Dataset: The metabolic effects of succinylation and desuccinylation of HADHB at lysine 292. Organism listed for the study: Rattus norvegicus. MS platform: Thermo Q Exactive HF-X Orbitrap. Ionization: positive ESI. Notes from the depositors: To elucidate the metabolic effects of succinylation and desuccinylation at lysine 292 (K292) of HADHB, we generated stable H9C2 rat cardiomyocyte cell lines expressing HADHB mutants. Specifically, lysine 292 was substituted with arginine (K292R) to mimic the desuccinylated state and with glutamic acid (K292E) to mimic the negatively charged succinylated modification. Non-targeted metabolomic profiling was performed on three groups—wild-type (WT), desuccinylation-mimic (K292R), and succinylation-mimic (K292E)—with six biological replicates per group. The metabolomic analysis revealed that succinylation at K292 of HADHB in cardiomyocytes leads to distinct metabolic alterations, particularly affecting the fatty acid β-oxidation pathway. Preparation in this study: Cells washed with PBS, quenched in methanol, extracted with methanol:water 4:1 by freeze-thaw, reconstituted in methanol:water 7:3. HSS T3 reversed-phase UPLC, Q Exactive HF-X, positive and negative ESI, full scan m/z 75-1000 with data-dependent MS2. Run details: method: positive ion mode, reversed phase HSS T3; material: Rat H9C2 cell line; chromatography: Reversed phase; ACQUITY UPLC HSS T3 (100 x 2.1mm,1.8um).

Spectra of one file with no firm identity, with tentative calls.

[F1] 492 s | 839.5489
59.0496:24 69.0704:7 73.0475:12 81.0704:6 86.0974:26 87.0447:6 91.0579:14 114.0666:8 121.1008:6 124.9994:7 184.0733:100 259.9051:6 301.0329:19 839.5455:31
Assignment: Small ions: 121.1008 C9H13+, 87.0447 C4H7O2+, 81.0704 C6H9+, 69.0704 C5H9+, 59.0496 C3H7O+. No formula scored well. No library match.

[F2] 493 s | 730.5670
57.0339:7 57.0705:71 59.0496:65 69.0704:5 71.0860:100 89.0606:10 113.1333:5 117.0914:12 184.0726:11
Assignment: Ion C37H80NO12+, likely [M+NH4]+ of C37H76O12; structure open. Class: Organooxygen compounds.
Structure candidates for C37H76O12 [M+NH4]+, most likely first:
CCCCCCCCOCC(C)OCC(C)OCC(C)OCC(C)OCC(C)OCC(C)OCC(C)OCCOCCOCCOCCO (in silico): 0.13
other: 0.87
Peak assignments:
57.0339 = C3H5O+
57.0705 = C4H9+
59.0496 = C3H7O+
69.0704 = C5H9+
71.0860 = C5H11+
89.0606 = C4H9O2+
113.1333 = C8H17+
117.0914 = C6H13O2+
184.0726 = C9H12O4+•

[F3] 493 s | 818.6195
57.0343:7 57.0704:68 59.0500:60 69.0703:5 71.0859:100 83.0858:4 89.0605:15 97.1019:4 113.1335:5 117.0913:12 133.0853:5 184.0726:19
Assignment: Small ions: 117.0913 C6H13O2+, 89.0605 C4H9O2+, 71.0859 C5H11+, 69.0703 C5H9+, 59.0500 C3H7O+, 57.0704 C4H9+, 57.0343 C3H5O+. No formula scored well. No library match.

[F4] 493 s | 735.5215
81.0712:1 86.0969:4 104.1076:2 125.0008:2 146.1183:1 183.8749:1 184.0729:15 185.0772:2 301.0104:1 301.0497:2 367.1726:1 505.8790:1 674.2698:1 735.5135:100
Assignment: Small ions: 146.1183 C7H16NO2+, 104.1076 C5H14NO+, 86.0969 C5H12N+. No formula scored well. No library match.

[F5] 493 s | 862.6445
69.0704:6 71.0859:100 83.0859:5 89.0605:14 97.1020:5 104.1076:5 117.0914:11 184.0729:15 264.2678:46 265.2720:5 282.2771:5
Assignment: Best ion formula, uncertain: C43H92NO15+. Class: Organooxygen compounds.
Peak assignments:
69.0704 = C5H9+
71.0859 = C5H11+
83.0859 = C6H11+
89.0605 = C4H9O2+
97.1020 = C7H13+
117.0914 = C6H13O2+
184.0729 = C9H12O4+•
264.2678 = C18H34N+

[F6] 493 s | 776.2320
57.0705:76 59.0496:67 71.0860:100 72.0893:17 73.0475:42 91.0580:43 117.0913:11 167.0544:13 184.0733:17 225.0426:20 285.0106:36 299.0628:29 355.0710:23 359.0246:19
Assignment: Likely siloxane background ion.

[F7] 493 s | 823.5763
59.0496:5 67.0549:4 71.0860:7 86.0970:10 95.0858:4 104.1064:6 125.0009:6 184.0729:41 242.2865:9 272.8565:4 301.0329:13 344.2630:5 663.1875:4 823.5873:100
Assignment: Small ions: 104.1064 C5H14NO+, 95.0858 C7H11+, 86.0970 C5H12N+, 71.0860 C5H11+, 67.0549 C5H7+, 59.0496 C3H7O+. No formula scored well. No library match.

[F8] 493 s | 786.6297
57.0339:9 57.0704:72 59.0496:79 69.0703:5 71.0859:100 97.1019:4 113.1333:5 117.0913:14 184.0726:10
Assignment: Ion C41H88NO12+, likely [M+NH4]+ of C41H84O12; structure open. Class: Organooxygen compounds.
Structure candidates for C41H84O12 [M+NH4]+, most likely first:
CCCCCCCCOCC(C)OCC(C)OCC(C)OCC(C)OCC(C)OCC(C)OCC(C)OCC(C)OCC(C)OCC(C)OCC(C)O (in silico): 0.15
other: 0.85
Peak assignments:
57.0339 = C3H5O+
57.0704 = C4H9+
59.0496 = C3H7O+
69.0703 = C5H9+
71.0859 = C5H11+
97.1019 = C7H13+
113.1333 = C8H17+
117.0913 = C6H13O2+
184.0726 = C9H12O4+•

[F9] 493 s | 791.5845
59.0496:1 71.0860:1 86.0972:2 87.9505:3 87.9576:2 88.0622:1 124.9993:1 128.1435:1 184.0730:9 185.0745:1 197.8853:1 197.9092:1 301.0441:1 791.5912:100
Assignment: Small ions: 128.1435 C8H18N+, 86.0972 C5H12N+, 71.0860 C5H11+, 59.0496 C3H7O+. No formula scored well. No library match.

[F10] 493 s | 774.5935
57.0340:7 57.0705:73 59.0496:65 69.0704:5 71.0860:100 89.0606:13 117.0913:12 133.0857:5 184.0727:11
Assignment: Best ion formula, uncertain: C39H84NO13+. The call may need more than this one scan.
Peak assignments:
57.0340 = C3H5O+
57.0705 = C4H9+
59.0496 = C3H7O+
69.0704 = C5H9+
71.0860 = C5H11+
89.0606 = C4H9O2+
117.0913 = C6H13O2+
133.0857 = C6H13O3+
184.0727 = C9H12O4+•

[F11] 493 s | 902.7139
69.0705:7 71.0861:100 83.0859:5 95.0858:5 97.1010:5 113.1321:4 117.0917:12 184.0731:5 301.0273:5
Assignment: Small ions: 117.0917 C6H13O2+, 83.0859 C6H11+, 71.0861 C5H11+, 69.0705 C5H9+. No formula scored well. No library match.

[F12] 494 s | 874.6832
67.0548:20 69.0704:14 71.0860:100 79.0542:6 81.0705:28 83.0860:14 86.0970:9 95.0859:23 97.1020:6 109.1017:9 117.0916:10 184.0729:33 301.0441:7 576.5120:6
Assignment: Small ions: 117.0916 C6H13O2+, 109.1017 C8H13+, 97.1020 C7H13+, 95.0859 C7H11+, 86.0970 C5H12N+, 83.0860 C6H11+, 81.0705 C6H9+, 79.0542 C6H7+, 71.0860 C5H11+, 69.0704 C5H9+, 67.0548 C5H7+. No formula scored well. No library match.

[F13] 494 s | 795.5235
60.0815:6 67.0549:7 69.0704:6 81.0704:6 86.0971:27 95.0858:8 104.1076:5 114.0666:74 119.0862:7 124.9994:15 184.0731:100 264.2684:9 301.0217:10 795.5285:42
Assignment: Small ions: 119.0862 C9H11+, 104.1076 C5H14NO+, 95.0858 C7H11+, 86.0971 C5H12N+, 81.0704 C6H9+, 69.0704 C5H9+, 67.0549 C5H7+, 60.0815 C3H10N+. No formula scored well. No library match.

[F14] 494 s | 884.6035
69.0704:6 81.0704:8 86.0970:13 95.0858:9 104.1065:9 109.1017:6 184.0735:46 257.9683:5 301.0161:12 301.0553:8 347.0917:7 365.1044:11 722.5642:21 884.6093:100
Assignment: Small ions: 109.1017 C8H13+, 104.1065 C5H14NO+, 95.0858 C7H11+, 86.0970 C5H12N+, 81.0704 C6H9+, 69.0704 C5H9+. No formula scored well. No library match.

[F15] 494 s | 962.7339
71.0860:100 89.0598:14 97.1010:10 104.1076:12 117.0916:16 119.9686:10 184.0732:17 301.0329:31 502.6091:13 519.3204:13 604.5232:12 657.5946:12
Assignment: Small ions: 117.0916 C6H13O2+, 104.1076 C5H14NO+, 97.1010 C7H13+, 89.0598 C4H9O2+, 71.0860 C5H11+. No formula scored well. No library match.
